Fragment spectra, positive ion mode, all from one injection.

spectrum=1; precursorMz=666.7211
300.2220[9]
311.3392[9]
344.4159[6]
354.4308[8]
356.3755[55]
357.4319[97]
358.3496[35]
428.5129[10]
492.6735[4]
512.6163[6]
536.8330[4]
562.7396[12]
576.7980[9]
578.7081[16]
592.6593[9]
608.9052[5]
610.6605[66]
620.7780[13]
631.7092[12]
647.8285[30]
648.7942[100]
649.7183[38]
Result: Likely inorganic or metal-containing ion. tR 72.0 min.

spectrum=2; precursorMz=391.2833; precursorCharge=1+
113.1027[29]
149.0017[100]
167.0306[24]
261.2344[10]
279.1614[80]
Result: Ion formula probably C22H40NaO4+. A better scan would help confirm this. Much of the strong signal is not assigned to this ion. tR 72.1 min.

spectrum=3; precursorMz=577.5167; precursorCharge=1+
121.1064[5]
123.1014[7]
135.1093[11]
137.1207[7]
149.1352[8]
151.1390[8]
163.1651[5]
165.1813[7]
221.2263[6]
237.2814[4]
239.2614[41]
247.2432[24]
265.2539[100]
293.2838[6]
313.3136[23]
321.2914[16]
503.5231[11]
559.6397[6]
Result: Ion formula probably C37H69O4+. A better scan would help confirm this. tR 72.1 min.

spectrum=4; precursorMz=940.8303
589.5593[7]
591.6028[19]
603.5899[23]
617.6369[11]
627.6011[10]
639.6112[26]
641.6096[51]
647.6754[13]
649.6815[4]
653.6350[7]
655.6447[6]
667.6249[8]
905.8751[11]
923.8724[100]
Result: Ion formula probably C60H110NO6+. tR 72.2 min.

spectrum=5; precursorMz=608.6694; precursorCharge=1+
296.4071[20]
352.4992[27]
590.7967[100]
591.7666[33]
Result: Likely inorganic or metal-containing ion. A better scan would help confirm this. tR 72.2 min.

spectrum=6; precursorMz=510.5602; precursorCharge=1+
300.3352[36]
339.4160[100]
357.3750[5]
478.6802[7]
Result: Ion formula C34H72NO+; adduct and structure open. A better scan would help confirm this. Much of the strong signal is not assigned to this ion. tR 72.2 min.

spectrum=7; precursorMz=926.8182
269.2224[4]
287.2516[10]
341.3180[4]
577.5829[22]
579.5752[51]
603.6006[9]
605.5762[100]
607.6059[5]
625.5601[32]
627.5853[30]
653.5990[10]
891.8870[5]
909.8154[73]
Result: Ion formula probably C59H108NO6+. Class: Glycerolipids. tR 72.2 min.
Assigned peaks: m/z 909.8154 C59H107NO5+•; m/z 579.5752 C41H73N+•

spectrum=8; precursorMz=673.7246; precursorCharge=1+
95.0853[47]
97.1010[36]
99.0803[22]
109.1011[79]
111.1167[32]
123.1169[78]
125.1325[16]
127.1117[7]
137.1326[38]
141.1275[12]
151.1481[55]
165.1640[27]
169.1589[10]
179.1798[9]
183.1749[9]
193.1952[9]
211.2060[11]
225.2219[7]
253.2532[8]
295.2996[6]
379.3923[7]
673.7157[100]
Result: Small ions: 169.1589 C11H21O+, 165.1640 C12H21+, 151.1481 C11H19+, 141.1275 C9H17O+, 137.1326 C10H17+, 127.1117 C8H15O+, 125.1325 C9H17+, 123.1169 C9H15+, 111.1167 C8H15+, 109.1011 C8H13+, 99.0803 C6H11O+, 97.1010 C7H13+, 95.0853 C7H11+. tR 72.2 min.

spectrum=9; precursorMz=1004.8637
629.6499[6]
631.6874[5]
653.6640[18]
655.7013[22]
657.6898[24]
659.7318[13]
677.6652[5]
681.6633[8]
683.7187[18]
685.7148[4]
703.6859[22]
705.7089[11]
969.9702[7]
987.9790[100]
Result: Ion formula probably C65H114NO6+. tR 72.3 min.

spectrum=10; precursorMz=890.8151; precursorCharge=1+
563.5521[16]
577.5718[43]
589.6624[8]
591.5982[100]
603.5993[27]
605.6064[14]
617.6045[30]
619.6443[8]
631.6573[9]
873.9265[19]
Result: Ion formula probably C56H108NO6+. tR 72.4 min.

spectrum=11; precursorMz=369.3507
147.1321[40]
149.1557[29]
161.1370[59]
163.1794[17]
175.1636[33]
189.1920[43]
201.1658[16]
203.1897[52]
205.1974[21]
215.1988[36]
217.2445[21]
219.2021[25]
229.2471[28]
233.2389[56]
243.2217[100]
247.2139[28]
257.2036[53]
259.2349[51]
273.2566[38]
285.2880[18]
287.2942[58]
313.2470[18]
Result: Ion formula C27H45+; adduct and structure open. A better scan would help confirm this. Much of the strong signal is not assigned to this ion. tR 72.4 min.

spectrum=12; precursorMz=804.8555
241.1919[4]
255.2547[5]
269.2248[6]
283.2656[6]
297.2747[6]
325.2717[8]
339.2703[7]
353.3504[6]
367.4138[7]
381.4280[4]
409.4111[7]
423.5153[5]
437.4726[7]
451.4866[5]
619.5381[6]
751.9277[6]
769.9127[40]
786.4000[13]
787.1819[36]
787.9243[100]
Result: Ion formula probably C54H110NO2+. A better scan would help confirm this. Much of the strong signal is not assigned to this ion. tR 72.4 min.

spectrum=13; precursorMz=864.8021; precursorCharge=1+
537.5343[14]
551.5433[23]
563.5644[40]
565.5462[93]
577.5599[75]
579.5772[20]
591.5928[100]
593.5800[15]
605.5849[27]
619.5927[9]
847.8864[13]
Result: Ion formula probably C54H106NO6+. A better scan would help confirm this. tR 72.5 min.

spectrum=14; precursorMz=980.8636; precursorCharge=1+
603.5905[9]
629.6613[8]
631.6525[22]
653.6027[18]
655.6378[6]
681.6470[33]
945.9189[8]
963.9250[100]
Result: Ion formula probably C63H114NO6+. Much of the strong signal is not assigned to this ion. tR 72.5 min.

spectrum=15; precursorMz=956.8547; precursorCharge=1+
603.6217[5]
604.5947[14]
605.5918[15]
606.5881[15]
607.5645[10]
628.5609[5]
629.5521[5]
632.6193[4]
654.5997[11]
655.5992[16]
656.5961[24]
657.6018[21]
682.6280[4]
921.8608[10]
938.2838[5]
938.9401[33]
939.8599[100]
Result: Ion formula probably C61H112NO6+. The selected precursor is its M+2 isotope peak. tR 72.5 min.

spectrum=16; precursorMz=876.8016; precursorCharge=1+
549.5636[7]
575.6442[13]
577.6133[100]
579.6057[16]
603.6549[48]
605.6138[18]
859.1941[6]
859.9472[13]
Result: Ion formula probably C55H106NO6+. tR 72.5 min.

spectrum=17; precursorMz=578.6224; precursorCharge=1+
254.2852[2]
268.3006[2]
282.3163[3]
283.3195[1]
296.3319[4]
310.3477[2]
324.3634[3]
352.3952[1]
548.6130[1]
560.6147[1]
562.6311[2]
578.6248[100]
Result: Ion formula probably C39H80NO+. tR 72.5 min.
Assigned peaks: m/z 578.6248 precursor; m/z 560.6147 C39H78N+; m/z 548.6130 C38H78N+; m/z 352.3952 C24H50N+; m/z 324.3634 C22H46N+; m/z 310.3477 C21H44N+; m/z 296.3319 C20H42N+; m/z 282.3163 C19H40N+; m/z 268.3006 C18H38N+; m/z 254.2852 C17H36N+

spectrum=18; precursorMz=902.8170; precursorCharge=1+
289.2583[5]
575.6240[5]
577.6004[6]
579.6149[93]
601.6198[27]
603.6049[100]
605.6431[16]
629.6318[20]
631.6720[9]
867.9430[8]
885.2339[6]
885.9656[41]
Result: Ion formula probably C57H108NO6+. tR 72.6 min.

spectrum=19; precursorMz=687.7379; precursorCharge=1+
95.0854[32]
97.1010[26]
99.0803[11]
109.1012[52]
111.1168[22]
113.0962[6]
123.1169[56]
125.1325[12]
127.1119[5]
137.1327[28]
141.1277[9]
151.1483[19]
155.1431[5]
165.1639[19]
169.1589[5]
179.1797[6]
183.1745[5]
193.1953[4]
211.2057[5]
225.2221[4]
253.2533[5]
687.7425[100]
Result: Formula candidates: C48H95O+ (100% of fragment height). Top candidate: [M+H]+ of C48H94O. Assuming C48H95O+: fragment formulas: 253.2533 C17H33O+, 225.2221 C15H29O+, 211.2057 C14H27O+, 193.1953 C14H25+, 183.1745 C12H23O+, 179.1797 C13H23+, 169.1589 C11H21O+, 165.1639 C12H21+, 155.1431 C10H19O+, 151.1483 C11H19+, 141.1277 C9H17O+, 137.1327 C10H17+, 127.1119 C8H15O+, 125.1325 C9H17+, 123.1169 C9H15+, 113.0962 C7H13O+, 111.1168 C8H15+, 109.1012 C8H13+, 99.0803 C6H11O+, 97.1010 C7H13+, 95.0854 C7H11+. tR 72.6 min.

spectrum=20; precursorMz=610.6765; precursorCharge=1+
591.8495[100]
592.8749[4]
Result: Likely inorganic or metal-containing ion. A better scan would help confirm this. tR 72.6 min.

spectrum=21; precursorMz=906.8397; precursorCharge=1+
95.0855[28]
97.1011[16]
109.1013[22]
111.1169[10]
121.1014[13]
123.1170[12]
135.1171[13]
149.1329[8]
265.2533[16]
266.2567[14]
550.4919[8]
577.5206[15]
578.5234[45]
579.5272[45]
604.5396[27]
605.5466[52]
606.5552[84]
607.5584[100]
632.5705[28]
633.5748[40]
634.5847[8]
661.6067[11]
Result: Small ions: 149.1329 C11H17+, 135.1171 C10H15+, 123.1170 C9H15+, 121.1014 C9H13+, 111.1169 C8H15+, 109.1013 C8H13+, 97.1011 C7H13+, 95.0855 C7H11+. tR 72.7 min.

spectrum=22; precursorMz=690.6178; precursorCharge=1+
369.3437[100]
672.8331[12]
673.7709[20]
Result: Ion formula probably C47H80NO2+. Much of the strong signal is not assigned to this ion. tR 72.8 min.

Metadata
Organism: Homo sapiens
Mass spectrometer: LTQ Orbitrap Velos
Preparation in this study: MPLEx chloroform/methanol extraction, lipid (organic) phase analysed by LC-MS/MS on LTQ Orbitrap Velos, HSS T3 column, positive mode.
Run details: time: 24 h; extract: MPLEx chloroform phase (lipids); treatment: mock infection; method: lipidomics, positive mode, HSS T3 column, LTQ Orbitrap Velos; material: primary human microvascular endothelial cells
Project: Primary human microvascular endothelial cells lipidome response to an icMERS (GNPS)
Keywords: omics, lipidomics, MERS-CoV
MassIVE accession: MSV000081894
